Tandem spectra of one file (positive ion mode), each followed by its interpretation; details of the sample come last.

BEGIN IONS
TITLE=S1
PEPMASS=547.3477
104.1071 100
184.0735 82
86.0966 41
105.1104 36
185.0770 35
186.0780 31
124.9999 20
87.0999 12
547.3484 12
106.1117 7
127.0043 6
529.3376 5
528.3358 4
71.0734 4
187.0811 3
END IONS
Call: Fragments with one fitting formula: 104.1071 C5H14NO+, 86.0966 C5H12N+. Possible markers: 104.1071 (choline). No confident formula. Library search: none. Observed at 295 s.

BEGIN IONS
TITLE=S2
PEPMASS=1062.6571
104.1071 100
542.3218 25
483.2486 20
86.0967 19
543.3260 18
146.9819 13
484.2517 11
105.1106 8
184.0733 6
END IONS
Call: Ion formula probably C52H100N2NaO14P2+. The selected precursor is its M+1 isotope peak. Estimated probability 0.89. Observed at 295 s.

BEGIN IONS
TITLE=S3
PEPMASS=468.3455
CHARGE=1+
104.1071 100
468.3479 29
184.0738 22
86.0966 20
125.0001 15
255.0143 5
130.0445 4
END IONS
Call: Likely the lipid LPC O-15:0 (C23H50NO6P, [M+H]+). Estimated probability 0.89. Observed at 301 s.
Peak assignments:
86.0966 = C5H12N+
104.1071 = C5H14NO+
125.0001 = C2H6O4P+
184.0738 = C5H15NO4P+
468.3479 = C23H51NO6P+ (precursor)

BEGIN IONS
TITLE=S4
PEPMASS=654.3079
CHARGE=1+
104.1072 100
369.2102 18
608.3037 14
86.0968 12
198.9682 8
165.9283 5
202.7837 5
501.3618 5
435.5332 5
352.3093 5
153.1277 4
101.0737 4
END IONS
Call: Precursor loses CH2O2 to 608.3037. Fragments with one fitting formula: 104.1072 C5H14NO+, 86.0968 C5H12N+. Possible markers: 104.1072 (choline). No confident formula. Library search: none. Observed at 312 s.

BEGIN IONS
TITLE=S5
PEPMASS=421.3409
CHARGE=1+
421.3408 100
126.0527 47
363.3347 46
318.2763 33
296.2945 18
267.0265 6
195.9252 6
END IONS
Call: [M+Na]+ of C23H46N2O3; probably pendecamaine, CCCCCCCCCCCCCCCC(=O)NCCC[N+](C)(C)CC(=O)[O-] or a near isomer. Estimated probability 0.78. Observed at 314 s.
Peak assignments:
126.0527 = C4H9NNaO2+
296.2945 = C19H38NO+
318.2763 = C19H37NNaO+
363.3347 = C21H44N2NaO+
421.3408 = C23H46N2NaO3+ (precursor)
Chance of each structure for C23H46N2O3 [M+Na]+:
pendecamaine, CCCCCCCCCCCCCCCC(=O)NCCC[N+](C)(C)CC(=O)[O-] 78%
none of these 22%

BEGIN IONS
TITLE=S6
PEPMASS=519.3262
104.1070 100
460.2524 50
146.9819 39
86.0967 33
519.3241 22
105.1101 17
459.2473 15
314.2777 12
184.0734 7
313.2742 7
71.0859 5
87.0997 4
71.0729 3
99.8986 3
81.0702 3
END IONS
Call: A weak lead: LPC 16:0, C24H50NO7P, [M+Na]+. The selected precursor is its M+1 isotope peak. Estimated probability 0.67. Observed at 314 s.

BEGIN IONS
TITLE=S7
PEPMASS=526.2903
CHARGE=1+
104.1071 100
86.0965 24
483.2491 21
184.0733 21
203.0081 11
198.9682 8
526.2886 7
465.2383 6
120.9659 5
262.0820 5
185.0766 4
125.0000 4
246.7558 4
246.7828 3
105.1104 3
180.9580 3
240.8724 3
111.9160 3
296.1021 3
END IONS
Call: Likely the lipid LPE 20:3 (C25H46NO7P, [M+Na]+). This ion alone may not settle the call. Estimated probability 0.77. Observed at 315 s.
Peak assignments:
86.0965 = C5H12N+
104.1071 = C5H14NO+
203.0081 = C5H9NaO5P+
262.0820 = C8H18NNaO5P+
465.2383 = C23H39NaO6P+
483.2491 = C23H41NaO7P+
526.2886 = C25H46NNaO7P+ (precursor)

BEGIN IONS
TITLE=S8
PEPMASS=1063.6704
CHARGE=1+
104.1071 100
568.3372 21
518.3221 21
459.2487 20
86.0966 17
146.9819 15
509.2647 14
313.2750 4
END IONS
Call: Fragments with one fitting formula: 104.1071 C5H14NO+, 86.0966 C5H12N+. Possible markers: 104.1071 (choline), 86.0966 (leucine or isoleucine immonium). No confident formula. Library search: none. Observed at 322 s.

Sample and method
The study covers: Homo sapiens, Solanum lycopersicum
Acquired on: Q Exactive
Study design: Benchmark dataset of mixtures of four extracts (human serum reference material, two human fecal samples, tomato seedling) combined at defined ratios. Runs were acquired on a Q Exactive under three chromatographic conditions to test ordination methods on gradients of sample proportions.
Group: mixture percent fecal 1_fecal 2_tomato_serum: 0_0_0_100
Method: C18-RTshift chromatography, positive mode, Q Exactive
Extract: 70/30 methanol/water, SPE
Material: human serum (NIST SRM 1950)
Project: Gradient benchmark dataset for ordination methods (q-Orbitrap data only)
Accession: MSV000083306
